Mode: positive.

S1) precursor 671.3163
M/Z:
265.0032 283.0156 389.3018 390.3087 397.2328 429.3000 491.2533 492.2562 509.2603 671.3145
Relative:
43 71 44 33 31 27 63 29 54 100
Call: Neutral losses: C6H12O6 to 491.2533. Ranked ion formulas (unconfirmed): C33H48N2NaO11+ (score 0.12, explains 83%). Eluted at 6.7 min.

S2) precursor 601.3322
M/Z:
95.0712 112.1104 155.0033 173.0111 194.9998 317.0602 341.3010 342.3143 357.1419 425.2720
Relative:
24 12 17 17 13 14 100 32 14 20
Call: Tentative composition C27H54O12P+. This scan alone may not settle the call. Eluted at 7.1 min.

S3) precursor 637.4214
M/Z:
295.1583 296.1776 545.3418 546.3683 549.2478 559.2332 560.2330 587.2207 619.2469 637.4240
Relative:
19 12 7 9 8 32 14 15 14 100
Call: Unassigned. Eluted at 7.9 min.

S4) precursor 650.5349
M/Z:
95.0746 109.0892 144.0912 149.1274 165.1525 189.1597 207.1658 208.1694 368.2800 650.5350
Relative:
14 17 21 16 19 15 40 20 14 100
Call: No annotation. Eluted at 8.3 min.

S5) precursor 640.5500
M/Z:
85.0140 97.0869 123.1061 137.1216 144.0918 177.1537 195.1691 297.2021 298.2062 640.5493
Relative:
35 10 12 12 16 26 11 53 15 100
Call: No confident match or formula. Eluted at 8.8 min.

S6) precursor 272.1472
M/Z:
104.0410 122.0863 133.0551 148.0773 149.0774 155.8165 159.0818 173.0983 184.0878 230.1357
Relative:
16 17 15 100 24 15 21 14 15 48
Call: No confident match or formula. Eluted at 12.6 min.

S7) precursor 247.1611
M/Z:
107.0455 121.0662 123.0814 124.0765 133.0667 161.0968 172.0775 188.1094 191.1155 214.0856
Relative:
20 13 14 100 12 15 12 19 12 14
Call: No annotation. Eluted at 13.1 min.

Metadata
Organism listed for the study: Porites
Mass spectrometer: maXis
Method: maXis QTOF
Title: Coral Interface Metabolomics
MassIVE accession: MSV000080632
